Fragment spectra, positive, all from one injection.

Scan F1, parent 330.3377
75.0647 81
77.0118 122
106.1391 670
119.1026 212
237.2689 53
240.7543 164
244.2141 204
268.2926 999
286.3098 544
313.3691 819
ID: Best ion formula, uncertain: C20H44NO2+. Some main peaks are unassigned, so the spectrum may be mixed. Retention 1024 s.

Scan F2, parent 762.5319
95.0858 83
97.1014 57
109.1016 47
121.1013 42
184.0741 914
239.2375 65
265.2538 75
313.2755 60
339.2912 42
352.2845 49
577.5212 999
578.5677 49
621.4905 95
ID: A weak lead: PS 34:1, C40H76NO10P, [M+H]+. Estimated probability 0.51. Retention 1028 s.
Peaks:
- m/z 95.0858 C7H11+
- m/z 97.1014 C7H13+
- m/z 109.1016 C8H13+
- m/z 121.1013 C9H13+
- m/z 184.0741 C5H15NO4P+
- m/z 239.2375 C16H31O+
- m/z 265.2538 C18H33O+
- m/z 313.2755 C19H37O3+
- m/z 339.2912 C21H39O3+
- m/z 577.5212 C37H69O4+

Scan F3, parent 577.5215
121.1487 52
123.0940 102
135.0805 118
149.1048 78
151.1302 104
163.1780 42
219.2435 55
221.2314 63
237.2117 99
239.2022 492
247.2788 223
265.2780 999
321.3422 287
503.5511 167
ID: Best ion formula, uncertain: C37H69O4+. This scan alone may not settle the call. Some main peaks are unassigned, so the spectrum may be mixed. Retention 1032 s.

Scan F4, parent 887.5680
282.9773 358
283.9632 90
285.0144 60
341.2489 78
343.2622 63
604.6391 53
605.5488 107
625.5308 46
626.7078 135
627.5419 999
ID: Best ion formula, uncertain: C47H84O13P+. This scan alone may not settle the call. Retention 1033 s.

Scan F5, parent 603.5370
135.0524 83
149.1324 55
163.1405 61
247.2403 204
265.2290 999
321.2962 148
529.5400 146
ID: Best ion formula, uncertain: C39H71O4+. Some main peaks are unassigned, so the spectrum may be mixed. Retention 1034 s.

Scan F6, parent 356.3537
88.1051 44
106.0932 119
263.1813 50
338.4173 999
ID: Composition C22H46NO2+; not identified further. Some main peaks are unassigned, so the spectrum may be mixed. Retention 1036 s.

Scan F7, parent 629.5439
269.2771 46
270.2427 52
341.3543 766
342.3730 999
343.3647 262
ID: Best ion formula, uncertain: C41H71O4+. What was isolated is the M+2 isotope of that ion. Retention 1037 s.

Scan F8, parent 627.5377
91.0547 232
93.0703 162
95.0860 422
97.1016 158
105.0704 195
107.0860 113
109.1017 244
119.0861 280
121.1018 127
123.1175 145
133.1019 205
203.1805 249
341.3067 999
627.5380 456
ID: Best ion formula, uncertain: C41H71O4+. Retention 1040 s.
Peaks:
- m/z 91.0547 C7H7+
- m/z 93.0703 C7H9+
- m/z 95.0860 C7H11+
- m/z 97.1016 C7H13+
- m/z 105.0704 C8H9+
- m/z 107.0860 C8H11+
- m/z 109.1017 C8H13+
- m/z 119.0861 C9H11+
- m/z 121.1018 C9H13+
- m/z 123.1175 C9H15+
- m/z 133.1019 C10H13+
- m/z 203.1805 C15H23+
- m/z 341.3067 C21H41O3+
- m/z 627.5380 C41H71O4+ (precursor)

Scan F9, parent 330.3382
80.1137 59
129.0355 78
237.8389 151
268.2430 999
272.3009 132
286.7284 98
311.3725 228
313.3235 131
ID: Best ion formula, uncertain: C20H44NO2+. Some main peaks are unassigned, so the spectrum may be mixed. Retention 1040 s.

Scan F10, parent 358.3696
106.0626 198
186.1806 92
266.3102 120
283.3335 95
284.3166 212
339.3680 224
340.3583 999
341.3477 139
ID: C22H48NO2+; most likely C22H47NO2 as [M+H]+. No structure assigned. Estimated probability 0.74. Retention 1041 s.
Chance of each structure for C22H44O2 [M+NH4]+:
- behenic-acid, CCCCCCCCCCCCCCCCCCCCCC(=O)O: 16%
- none of these: 84%
Peaks:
- m/z 340.3583 C22H46NO+ (loss of H2O)

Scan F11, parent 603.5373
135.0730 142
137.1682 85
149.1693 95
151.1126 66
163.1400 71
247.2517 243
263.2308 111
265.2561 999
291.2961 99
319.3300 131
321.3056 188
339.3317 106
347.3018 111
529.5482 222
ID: Best ion formula, uncertain: C39H71O4+. Some main peaks are unassigned, so the spectrum may be mixed. Retention 1045 s.

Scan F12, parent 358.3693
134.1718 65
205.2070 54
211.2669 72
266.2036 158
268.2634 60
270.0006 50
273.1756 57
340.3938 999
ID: Best ion formula, uncertain: C22H48NO2+. Retention 1052 s.

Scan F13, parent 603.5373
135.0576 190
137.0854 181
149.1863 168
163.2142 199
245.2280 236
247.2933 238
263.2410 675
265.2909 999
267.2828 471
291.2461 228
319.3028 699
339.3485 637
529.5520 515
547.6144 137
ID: Composition C39H71O4+; not identified further. Some main peaks are unassigned, so the spectrum may be mixed. Retention 1053 s.

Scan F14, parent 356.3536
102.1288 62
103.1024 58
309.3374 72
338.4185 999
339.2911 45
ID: Composition C22H46NO2+; not identified further. Some main peaks are unassigned, so the spectrum may be mixed. Retention 1056 s.

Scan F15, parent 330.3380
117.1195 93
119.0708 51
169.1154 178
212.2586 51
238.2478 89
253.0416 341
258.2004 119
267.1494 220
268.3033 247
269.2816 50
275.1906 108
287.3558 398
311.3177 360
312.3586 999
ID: Best ion formula, uncertain: C20H44NO2+. Some main peaks are unassigned, so the spectrum may be mixed. Retention 1060 s.

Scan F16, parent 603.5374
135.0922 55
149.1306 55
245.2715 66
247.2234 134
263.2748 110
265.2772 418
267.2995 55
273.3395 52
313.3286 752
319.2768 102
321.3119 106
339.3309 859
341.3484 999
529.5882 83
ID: Best ion formula, uncertain: C39H71O4+. Some main peaks are unassigned, so the spectrum may be mixed. Retention 1062 s.

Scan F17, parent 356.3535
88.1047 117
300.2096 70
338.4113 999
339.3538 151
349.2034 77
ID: Best ion formula, uncertain: C22H46NO2+. This scan alone may not settle the call. Some main peaks are unassigned, so the spectrum may be mixed. Retention 1064 s.

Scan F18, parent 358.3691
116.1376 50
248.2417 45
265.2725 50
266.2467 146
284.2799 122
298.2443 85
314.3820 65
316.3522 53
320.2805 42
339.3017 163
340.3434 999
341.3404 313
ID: Best ion formula, uncertain: C22H48NO2+. Some main peaks are unassigned, so the spectrum may be mixed. Retention 1065 s.

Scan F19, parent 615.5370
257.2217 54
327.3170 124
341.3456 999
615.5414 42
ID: Best ion formula, uncertain: C40H71O4+. This scan alone may not settle the call. Some main peaks are unassigned, so the spectrum may be mixed. Retention 1065 s.

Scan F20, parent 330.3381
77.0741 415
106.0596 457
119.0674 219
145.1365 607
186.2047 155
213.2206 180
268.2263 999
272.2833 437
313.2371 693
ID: C20H44NO2+; most likely C20H40O2 as [M+NH4]+. No structure assigned. Some main peaks are unassigned, so the spectrum may be mixed. Retention 1069 s.

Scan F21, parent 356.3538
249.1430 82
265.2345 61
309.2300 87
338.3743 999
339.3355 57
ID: Composition C22H46NO2+; not identified further. Some main peaks are unassigned, so the spectrum may be mixed. Retention 1074 s.

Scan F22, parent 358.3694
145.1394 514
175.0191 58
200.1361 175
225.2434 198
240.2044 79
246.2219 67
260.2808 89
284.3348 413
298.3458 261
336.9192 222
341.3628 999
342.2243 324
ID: Best ion formula, uncertain: C22H48NO2+. Retention 1074 s.

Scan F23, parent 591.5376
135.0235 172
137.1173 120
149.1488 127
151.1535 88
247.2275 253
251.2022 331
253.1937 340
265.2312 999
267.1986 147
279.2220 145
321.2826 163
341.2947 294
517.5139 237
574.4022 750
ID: Best ion formula, uncertain: C38H71O4+. This scan alone may not settle the call. Some main peaks are unassigned, so the spectrum may be mixed. Retention 1077 s.

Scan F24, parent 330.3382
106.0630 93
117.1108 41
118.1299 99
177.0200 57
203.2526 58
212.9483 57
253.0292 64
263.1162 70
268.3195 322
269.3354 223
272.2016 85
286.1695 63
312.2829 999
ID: Composition C20H44NO2+; not identified further. Some main peaks are unassigned, so the spectrum may be mixed. Retention 1079 s.

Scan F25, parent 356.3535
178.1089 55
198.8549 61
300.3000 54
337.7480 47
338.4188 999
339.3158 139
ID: Composition C22H46NO2+; not identified further. Some main peaks are unassigned, so the spectrum may be mixed. Retention 1083 s.

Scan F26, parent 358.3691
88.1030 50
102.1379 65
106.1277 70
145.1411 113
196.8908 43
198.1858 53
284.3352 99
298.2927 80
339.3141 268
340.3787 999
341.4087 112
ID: Best ion formula, uncertain: C22H48NO2+. Retention 1084 s.

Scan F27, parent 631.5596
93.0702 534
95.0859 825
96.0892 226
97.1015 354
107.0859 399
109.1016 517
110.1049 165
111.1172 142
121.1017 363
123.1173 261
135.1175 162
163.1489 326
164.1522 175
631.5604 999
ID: Small ions: 163.1489 C12H19+, 135.1175 C10H15+, 123.1173 C9H15+, 121.1017 C9H13+, 111.1172 C8H15+, 109.1016 C8H13+, 107.0859 C8H11+, 97.1015 C7H13+, 95.0859 C7H11+, 93.0702 C7H9+. Retention 1086 s.

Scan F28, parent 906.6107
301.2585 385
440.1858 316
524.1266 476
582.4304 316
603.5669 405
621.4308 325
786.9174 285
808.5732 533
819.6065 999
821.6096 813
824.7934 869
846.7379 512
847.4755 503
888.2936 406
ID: Best ion formula, uncertain: C47H89NO13P+. Retention 1087 s.

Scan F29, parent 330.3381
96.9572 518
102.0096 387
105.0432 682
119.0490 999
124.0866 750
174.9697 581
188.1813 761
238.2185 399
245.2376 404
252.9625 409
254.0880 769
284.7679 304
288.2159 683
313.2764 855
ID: Composition C20H44NO2+; not identified further. Some main peaks are unassigned, so the spectrum may be mixed. Retention 1088 s.

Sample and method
Organism or sample type: Homo sapiens
Instrument: LTQ Orbitrap Velos
Sample metadata: material: cells; strain: HEK293T; treatment: viral protein orf7b plasmid; time: 48 h
Dataset: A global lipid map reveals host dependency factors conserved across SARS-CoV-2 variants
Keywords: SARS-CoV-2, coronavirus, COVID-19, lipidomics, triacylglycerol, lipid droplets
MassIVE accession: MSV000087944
